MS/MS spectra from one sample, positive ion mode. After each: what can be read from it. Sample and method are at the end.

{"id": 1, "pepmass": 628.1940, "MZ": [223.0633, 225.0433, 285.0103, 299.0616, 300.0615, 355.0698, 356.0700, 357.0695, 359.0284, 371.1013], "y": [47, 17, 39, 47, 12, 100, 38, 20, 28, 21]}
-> Likely siloxane background ion. Confidence 0.95. Retention time: 540 s.

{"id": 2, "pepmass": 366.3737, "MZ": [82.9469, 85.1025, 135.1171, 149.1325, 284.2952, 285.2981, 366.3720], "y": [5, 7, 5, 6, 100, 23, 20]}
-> Tentatively N-cyclohexyloctadecanamide, CCCCCCCCCCCCCCCCCC(=O)NC1CCCCC1 or a related isomer (C24H47NO, [M+H]+). Confidence 0.61. Retention time: 579 s.
Ranked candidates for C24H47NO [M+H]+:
  0.61 N-cyclohexyloctadecanamide, CCCCCCCCCCCCCCCCCC(=O)NC1CCCCC1
  0.39 not listed
Fragment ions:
  366.3720: C24H48NO+ precursor
  284.2952: C18H38NO+
  149.1325: C11H17+
  135.1171: C10H15+
  85.1025: C6H13+

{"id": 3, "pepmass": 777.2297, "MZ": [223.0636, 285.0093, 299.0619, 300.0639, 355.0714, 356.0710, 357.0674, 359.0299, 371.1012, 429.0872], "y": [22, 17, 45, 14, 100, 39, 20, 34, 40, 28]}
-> Likely siloxane background ion. Confidence 0.95. Retention time: 596 s.

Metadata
Acquired on: maXis
This injection: run type: pooled QC
Data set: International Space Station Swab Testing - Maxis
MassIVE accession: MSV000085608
